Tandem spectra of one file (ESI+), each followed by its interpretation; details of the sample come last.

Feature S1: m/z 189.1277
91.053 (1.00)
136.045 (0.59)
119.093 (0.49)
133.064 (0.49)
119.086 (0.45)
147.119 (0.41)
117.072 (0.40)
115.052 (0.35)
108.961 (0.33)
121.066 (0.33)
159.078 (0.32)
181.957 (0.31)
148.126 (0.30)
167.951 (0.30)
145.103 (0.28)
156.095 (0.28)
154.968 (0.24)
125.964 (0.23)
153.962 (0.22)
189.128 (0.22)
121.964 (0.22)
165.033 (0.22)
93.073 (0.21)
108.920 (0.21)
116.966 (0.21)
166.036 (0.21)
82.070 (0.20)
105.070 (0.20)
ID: Ion formula C13H17O+; adduct and structure open. A better scan would help confirm this. Some main peaks are unassigned, so the spectrum may be mixed. Retention time: 462 s.

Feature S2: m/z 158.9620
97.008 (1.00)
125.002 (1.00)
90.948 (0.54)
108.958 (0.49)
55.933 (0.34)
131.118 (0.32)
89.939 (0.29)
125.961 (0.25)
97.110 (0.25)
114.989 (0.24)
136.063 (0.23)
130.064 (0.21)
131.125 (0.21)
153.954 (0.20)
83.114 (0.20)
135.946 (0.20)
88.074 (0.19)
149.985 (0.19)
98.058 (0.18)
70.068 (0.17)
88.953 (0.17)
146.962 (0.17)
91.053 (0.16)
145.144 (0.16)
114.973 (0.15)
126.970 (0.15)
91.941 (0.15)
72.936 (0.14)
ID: Reads as inorganic or metal-containing ion. A better scan would help confirm this. Retention time: 456 s.

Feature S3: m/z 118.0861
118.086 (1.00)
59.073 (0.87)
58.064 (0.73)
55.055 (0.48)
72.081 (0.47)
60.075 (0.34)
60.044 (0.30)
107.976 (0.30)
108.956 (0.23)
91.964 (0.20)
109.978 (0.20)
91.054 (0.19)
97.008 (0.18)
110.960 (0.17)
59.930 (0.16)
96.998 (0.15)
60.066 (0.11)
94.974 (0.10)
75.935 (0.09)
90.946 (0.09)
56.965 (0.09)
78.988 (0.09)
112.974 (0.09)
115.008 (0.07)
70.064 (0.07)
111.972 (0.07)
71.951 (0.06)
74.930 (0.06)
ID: Ion formula C5H12NO2+; adduct and structure open. Retention time: 455 s.

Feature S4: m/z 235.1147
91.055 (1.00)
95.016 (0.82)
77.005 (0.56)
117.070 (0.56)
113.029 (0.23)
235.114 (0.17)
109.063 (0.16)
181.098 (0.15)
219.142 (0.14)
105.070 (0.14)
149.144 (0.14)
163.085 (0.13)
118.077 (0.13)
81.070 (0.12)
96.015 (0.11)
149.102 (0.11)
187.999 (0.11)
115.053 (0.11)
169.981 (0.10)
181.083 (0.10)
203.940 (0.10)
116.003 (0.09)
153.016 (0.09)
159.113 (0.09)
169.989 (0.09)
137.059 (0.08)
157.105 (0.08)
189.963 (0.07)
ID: By mass alone: 117.070 C9H9+, 115.053 C9H7+, 105.070 C8H9+, 91.055 C7H7+, 81.070 C6H9+. Retention time: 454 s.

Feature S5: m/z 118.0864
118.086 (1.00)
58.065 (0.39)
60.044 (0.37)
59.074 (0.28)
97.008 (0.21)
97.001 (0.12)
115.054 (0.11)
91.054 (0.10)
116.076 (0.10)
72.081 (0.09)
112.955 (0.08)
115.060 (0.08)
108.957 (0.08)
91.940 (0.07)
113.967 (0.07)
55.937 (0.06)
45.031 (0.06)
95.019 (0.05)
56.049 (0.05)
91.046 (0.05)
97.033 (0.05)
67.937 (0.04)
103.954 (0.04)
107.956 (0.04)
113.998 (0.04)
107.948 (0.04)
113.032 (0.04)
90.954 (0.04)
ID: Tentative composition C5H12NO2+. Retention time: 456 s.

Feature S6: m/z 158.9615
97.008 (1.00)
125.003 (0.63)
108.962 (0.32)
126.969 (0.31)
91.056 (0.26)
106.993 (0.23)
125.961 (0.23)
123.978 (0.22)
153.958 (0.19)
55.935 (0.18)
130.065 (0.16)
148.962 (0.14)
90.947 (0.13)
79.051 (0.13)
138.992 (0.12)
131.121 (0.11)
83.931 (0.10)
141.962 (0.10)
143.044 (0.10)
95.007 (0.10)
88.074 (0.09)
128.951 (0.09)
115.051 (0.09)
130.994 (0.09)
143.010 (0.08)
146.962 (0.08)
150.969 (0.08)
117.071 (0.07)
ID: Reads as inorganic or metal-containing ion. A better scan would help confirm this. Retention time: 454 s.

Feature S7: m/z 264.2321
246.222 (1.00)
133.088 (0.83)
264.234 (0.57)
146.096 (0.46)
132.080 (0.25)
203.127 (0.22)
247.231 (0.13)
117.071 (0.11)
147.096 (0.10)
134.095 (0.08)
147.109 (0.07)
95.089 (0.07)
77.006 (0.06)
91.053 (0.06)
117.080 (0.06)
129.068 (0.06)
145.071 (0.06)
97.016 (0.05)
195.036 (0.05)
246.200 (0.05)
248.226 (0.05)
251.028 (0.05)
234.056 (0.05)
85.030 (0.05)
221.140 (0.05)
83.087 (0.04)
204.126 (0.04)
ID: Precursor loses H2O to 246.222. Candidate ion formulas, none certain: C17H30NO+ 0.95. Top candidate: [M+H]+ of C17H29NO. Assuming C17H30NO+: fragments: 246.222 C17H28N+, 132.080 C9H10N+, 91.053 C7H7+. Retention time: 464 s.

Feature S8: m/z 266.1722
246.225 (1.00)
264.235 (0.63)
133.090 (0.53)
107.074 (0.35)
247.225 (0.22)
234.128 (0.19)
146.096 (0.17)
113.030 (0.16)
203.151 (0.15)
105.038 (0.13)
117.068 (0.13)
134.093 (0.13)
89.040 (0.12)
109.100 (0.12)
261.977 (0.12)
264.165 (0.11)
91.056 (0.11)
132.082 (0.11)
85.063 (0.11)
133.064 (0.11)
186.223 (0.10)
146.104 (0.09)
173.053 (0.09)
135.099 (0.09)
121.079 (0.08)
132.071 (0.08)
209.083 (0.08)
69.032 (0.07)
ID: By mass alone: 109.100 C8H13+. Retention time: 468 s.

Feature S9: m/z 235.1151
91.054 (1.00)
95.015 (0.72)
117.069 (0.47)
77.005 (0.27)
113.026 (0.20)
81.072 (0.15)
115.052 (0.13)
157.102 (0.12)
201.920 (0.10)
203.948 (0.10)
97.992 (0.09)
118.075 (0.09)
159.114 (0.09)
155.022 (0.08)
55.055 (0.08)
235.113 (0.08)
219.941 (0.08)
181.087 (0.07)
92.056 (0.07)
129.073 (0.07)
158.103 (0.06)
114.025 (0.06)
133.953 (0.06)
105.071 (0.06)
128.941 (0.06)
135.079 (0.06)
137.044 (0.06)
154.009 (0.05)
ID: By mass alone: 157.102 C12H13+, 91.054 C7H7+. Retention time: 457 s.

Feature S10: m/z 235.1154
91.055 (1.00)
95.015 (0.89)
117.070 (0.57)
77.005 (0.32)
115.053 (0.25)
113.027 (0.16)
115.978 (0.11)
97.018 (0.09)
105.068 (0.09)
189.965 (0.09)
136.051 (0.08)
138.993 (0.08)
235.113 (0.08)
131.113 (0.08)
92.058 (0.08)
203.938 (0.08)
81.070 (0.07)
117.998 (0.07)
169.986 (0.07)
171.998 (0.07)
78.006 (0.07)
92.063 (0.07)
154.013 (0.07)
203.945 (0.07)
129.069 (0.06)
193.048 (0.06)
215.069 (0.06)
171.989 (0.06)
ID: By mass alone: 117.070 C9H9+, 91.055 C7H7+, 81.070 C6H9+. Retention time: 458 s.

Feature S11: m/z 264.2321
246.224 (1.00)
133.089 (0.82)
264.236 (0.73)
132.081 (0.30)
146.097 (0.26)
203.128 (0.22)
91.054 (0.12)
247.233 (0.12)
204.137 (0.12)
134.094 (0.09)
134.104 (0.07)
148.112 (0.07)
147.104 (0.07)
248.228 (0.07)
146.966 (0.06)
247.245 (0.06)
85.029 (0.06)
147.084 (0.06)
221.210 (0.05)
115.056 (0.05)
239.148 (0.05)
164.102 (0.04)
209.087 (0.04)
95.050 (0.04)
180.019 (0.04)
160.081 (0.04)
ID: By mass alone: 148.112 C10H14N+, 91.054 C7H7+. Retention time: 463 s.

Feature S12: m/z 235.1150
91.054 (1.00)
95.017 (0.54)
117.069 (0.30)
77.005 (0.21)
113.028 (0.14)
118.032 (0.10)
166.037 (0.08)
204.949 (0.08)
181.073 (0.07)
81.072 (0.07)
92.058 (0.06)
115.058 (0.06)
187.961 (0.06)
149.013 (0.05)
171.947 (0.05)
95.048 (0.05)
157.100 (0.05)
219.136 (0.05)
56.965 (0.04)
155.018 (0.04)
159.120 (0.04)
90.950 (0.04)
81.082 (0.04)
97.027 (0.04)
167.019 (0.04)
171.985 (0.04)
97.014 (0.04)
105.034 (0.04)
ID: By mass alone: 117.069 C9H9+, 91.054 C7H7+. Retention time: 459 s.

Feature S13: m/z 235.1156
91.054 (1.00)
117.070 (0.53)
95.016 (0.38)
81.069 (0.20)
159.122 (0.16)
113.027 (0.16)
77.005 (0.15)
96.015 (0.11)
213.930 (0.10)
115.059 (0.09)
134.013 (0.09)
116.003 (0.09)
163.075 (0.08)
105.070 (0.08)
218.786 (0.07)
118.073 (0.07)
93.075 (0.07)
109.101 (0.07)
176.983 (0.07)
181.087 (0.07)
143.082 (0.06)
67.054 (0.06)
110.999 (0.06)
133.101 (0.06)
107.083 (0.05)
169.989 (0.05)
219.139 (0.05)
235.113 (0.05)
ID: By mass alone: 143.082 C6H11N2O2+, 133.101 C10H13+, 117.070 C9H9+, 109.101 C8H13+, 105.070 C8H9+, 91.054 C7H7+, 81.069 C6H9+, 67.054 C5H7+. Retention time: 453 s.

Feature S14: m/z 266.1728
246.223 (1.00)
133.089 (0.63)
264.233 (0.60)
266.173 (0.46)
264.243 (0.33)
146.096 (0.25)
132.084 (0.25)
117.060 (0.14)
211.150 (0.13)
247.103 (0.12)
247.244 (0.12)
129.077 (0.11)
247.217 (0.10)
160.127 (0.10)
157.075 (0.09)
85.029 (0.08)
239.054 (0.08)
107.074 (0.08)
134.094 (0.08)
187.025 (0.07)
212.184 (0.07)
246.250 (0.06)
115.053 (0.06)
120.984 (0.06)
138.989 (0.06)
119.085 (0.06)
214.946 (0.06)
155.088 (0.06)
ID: Ion formula C13H25NNaO3+; adduct and structure open. This ion alone may not settle the call. Some main peaks are unassigned, so the spectrum may be mixed. Retention time: 467 s.

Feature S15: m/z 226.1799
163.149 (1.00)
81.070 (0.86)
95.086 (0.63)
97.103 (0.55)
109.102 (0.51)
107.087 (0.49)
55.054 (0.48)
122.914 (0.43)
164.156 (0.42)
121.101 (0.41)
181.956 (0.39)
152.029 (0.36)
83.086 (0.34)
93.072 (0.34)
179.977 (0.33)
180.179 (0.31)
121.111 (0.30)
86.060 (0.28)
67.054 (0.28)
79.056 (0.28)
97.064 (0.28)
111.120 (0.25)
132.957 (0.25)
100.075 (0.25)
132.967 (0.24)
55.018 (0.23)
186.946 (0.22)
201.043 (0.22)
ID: Ion formula C13H24NO2+; adduct and structure open. Some main peaks are unassigned, so the spectrum may be mixed. Retention time: 468 s.

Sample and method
Organism: Dictyotales
Acquired on: UHPLC-ESI-MS qTof
Preparation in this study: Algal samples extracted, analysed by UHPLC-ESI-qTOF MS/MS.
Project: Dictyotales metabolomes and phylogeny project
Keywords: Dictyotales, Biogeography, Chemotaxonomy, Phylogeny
